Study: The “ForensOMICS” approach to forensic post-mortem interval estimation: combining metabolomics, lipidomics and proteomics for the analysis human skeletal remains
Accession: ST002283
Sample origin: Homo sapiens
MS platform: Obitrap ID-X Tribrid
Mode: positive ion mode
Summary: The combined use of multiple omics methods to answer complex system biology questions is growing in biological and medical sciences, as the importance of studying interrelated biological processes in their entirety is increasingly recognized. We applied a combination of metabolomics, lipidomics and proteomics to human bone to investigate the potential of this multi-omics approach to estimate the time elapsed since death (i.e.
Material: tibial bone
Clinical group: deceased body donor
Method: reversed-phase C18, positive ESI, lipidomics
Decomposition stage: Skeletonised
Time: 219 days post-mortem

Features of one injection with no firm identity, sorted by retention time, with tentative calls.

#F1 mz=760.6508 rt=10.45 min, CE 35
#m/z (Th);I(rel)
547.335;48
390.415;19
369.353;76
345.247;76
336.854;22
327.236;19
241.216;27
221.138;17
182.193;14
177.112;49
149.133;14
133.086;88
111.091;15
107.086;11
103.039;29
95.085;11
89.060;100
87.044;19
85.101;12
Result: By mass alone: 149.133 C11H17+, 111.091 C6H11N2+, 107.086 C8H11+, 103.039 C4H7O3+, 95.085 C7H11+, 89.060 C4H9O2+, 87.044 C4H7O2+, 85.101 C6H13+.

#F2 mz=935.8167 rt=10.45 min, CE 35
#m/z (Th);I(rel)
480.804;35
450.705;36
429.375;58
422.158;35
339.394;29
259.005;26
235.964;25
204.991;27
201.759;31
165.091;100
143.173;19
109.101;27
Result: Tentative composition C57H108NO8+. The selected precursor is its M+1 isotope peak.

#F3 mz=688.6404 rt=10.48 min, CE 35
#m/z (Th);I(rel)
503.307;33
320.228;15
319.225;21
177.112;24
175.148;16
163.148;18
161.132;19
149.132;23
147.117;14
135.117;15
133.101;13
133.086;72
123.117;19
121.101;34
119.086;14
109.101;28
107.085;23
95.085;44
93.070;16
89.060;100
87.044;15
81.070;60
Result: By mass alone: 163.148 C12H19+, 161.132 C12H17+, 149.132 C11H17+, 147.117 C11H15+, 135.117 C10H15+, 123.117 C9H15+, 121.101 C9H13+, 119.086 C9H11+, 109.101 C8H13+, 107.085 C8H11+, 95.085 C7H11+, 93.070 C7H9+, 89.060 C4H9O2+, 87.044 C4H7O2+, 81.070 C6H9+. The spectrum may be mixed.

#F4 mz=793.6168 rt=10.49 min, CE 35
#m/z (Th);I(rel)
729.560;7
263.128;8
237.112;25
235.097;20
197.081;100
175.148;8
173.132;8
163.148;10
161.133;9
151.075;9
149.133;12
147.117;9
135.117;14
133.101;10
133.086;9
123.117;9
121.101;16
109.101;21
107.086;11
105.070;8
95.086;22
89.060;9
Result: By mass alone: 173.132 C13H17+, 163.148 C12H19+, 161.133 C12H17+, 149.133 C11H17+, 147.117 C11H15+, 135.117 C10H15+, 123.117 C9H15+, 121.101 C9H13+, 109.101 C8H13+, 107.086 C8H11+, 105.070 C8H9+, 95.086 C7H11+, 89.060 C4H9O2+.

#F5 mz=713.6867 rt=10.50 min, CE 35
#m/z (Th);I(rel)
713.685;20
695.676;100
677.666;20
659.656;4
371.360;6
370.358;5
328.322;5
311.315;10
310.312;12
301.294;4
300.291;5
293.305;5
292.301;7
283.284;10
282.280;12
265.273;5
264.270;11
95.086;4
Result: Tentative composition C44H90NO5+. The selected precursor is its M+1 isotope peak.

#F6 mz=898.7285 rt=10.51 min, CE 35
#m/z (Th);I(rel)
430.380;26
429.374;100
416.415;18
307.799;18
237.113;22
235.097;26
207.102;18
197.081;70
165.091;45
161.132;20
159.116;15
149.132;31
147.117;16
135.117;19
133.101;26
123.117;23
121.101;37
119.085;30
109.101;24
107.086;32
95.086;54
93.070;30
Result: By mass alone: 161.132 C12H17+, 159.116 C12H15+, 149.132 C11H17+, 147.117 C11H15+, 135.117 C10H15+, 123.117 C9H15+, 121.101 C9H13+, 119.085 C9H11+, 109.101 C8H13+, 107.086 C8H11+, 95.086 C7H11+, 93.070 C7H9+.

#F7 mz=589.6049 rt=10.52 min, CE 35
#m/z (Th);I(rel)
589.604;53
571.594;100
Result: Tentative composition C39H77N2O+.
Possible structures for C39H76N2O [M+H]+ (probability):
N-[3-[[(Z)-octadec-9-enyl]amino]propyl]octadec-9-enamide, CCCCCCCCC=CCCCCCCCCNCCCNC(=O)CCCCCCCC=CCCCCCCCC: 12%
none of these: 88%
Peak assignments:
571.594 C39H75N2+ (loss of H2O)
589.604 precursor

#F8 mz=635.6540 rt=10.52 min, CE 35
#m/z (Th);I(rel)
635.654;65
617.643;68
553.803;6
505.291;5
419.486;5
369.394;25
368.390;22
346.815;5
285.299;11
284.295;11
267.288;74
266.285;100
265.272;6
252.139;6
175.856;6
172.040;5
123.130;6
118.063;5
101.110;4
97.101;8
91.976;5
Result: Tentative composition C42H84NO2+. The selected precursor is its M+1 isotope peak.

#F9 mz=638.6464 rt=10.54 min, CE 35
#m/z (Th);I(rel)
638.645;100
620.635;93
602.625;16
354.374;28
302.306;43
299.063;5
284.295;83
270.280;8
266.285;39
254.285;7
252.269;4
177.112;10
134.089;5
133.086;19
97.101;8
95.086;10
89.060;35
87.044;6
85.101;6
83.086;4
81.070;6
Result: Probably Cer 41:0;O2, C41H83NO3, as [M+H]+.
Peak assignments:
81.070 C6H9+
83.086 C6H11+
85.101 C6H13+
87.044 C4H7O2+
95.086 C7H11+
97.101 C7H13+
252.269 C17H34N+
254.285 C17H36N+
266.285 C18H36N+
270.280 C17H36NO+
284.295 C18H38NO+
302.306 C18H40NO2+
354.374 C23H48NO+
602.625 C41H80NO+ (loss of 2 H2O)
620.635 C41H82NO2+ (loss of H2O)
638.645 precursor

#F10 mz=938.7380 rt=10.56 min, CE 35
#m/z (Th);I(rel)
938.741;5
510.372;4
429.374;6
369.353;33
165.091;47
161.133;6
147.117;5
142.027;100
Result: By mass alone: 165.091 C10H13O2+, 161.133 C12H17+.

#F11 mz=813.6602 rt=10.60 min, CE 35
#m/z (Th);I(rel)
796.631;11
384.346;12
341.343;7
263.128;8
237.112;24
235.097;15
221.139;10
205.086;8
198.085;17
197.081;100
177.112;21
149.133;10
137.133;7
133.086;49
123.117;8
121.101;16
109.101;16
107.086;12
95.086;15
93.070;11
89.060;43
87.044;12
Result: By mass alone: 149.133 C11H17+, 137.133 C10H17+, 123.117 C9H15+, 121.101 C9H13+, 109.101 C8H13+, 107.086 C8H11+, 95.086 C7H11+, 93.070 C7H9+, 89.060 C4H9O2+, 87.044 C4H7O2+. The spectrum may be mixed.

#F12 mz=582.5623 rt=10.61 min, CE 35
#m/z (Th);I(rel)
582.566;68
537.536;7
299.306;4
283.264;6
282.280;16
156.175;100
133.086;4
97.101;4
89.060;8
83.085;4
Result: Formula candidates: C40H72NO+, score 0.60. Assuming C40H72NO+: peaks explained: 282.280 C18H36NO+, 156.175 C10H22N+, 97.101 C7H13+, 83.085 C6H11+.

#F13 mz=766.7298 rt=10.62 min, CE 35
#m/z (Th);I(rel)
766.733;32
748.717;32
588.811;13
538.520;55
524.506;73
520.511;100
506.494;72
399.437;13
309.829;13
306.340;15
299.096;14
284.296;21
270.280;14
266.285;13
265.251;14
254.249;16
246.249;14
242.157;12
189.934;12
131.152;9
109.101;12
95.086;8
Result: Ion C48H96NO5+, likely [M+H]+ of C48H95NO5; structure open. Class: Fatty Acyls.
Possible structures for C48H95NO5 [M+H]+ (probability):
CCCCCCCCCCCCCCC(=O)OC(CCCCCCCCCCCCC)CC(=O)NC(CO)C(O)CCCCCCCCCCCCCC: 30%
CCCCCCCCCCCCCCC(=O)OCCCCCCCCCCCCCCCC(=O)NC(CO)C(O)CCCCCCCCCCCCCC: 5%
none of these: 65%
Peak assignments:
95.086 C7H11+
109.101 C8H13+
254.249 C16H32NO+
266.285 C18H36N+
270.280 C17H36NO+
284.296 C18H38NO+
506.494 C33H64NO2+
520.511 C34H66NO2+
524.506 C33H66NO3+
538.520 C34H68NO3+
748.717 C48H94NO4+ (loss of H2O)
766.733 precursor

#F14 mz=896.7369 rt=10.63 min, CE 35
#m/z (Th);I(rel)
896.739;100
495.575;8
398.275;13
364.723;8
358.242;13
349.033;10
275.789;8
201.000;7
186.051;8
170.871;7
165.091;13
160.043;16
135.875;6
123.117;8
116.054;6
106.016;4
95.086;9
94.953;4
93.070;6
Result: By mass alone: 123.117 C9H15+, 95.086 C7H11+, 93.070 C7H9+.

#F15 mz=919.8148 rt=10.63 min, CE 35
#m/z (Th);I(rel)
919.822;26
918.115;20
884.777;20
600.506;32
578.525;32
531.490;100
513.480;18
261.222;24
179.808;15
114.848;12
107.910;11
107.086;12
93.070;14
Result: Tentative composition C57H108NO7+. The selected precursor is its M+1 isotope peak.

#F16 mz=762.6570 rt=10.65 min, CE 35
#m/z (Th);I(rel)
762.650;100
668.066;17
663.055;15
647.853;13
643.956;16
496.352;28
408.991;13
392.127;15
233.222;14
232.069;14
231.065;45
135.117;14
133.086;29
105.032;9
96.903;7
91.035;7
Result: By mass alone: 135.117 C10H15+.

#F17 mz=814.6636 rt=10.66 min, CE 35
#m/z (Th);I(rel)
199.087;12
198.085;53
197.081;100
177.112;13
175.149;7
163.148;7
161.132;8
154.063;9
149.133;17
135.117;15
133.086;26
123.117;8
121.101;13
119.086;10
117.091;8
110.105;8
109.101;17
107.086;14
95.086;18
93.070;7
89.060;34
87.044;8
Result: By mass alone: 163.148 C12H19+, 161.132 C12H17+, 149.133 C11H17+, 135.117 C10H15+, 123.117 C9H15+, 121.101 C9H13+, 119.086 C9H11+, 117.091 C6H13O2+, 109.101 C8H13+, 107.086 C8H11+, 95.086 C7H11+, 93.070 C7H9+, 89.060 C4H9O2+, 87.044 C4H7O2+. The spectrum may be mixed.

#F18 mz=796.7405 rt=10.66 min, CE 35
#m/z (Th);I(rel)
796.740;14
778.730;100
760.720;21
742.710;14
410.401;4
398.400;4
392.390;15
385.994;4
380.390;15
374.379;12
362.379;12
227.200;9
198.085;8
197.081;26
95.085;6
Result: Tentatively the lipid Cer 49:1;O5 (C49H97NO6, [M+H]+).
Peak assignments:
95.085 C7H11+
197.081 C10H13O4+
227.200 C14H27O2+
362.379 C25H48N+
374.379 C26H48N+
380.390 C25H50NO+
392.390 C26H50NO+
398.400 C25H52NO2+
742.710 C49H92NO3+ (loss of 3 H2O)
760.720 C49H94NO4+ (loss of 2 H2O)
778.730 C49H96NO5+ (loss of H2O)
796.740 precursor

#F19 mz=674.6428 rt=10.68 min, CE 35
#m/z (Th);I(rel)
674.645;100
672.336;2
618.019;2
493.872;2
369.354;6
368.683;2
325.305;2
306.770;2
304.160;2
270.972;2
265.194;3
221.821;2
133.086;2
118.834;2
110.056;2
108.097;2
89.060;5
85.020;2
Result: The ion is C42H85NNaO3+. Another ion of the same compound would help confirm this.

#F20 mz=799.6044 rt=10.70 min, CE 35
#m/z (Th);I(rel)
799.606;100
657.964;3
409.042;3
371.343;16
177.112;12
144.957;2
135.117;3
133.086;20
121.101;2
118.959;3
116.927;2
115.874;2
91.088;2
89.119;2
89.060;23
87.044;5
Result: By mass alone: 135.117 C10H15+, 121.101 C9H13+, 89.060 C4H9O2+, 87.044 C4H7O2+.

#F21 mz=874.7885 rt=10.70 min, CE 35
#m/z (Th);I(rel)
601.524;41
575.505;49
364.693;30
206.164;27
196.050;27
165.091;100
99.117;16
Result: Ion C55H104NO6+, likely [M+NH4]+ of C55H100O6; structure open.
Peak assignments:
99.117 C7H15+
165.091 C10H13O2+
575.505 C37H67O4+

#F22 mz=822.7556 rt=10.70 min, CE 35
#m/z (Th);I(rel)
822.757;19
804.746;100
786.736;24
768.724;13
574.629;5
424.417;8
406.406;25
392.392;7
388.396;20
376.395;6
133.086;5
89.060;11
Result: Tentatively the lipid Cer 51:2;O5 (C51H99NO6, [M+H]+).
Peak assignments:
376.395 C26H50N+
406.406 C27H52NO+
424.417 C27H54NO2+
574.629 C40H80N+
768.724 C51H94NO3+ (loss of 3 H2O)
786.736 C51H96NO4+ (loss of 2 H2O)
804.746 C51H98NO5+ (loss of H2O)
822.757 precursor
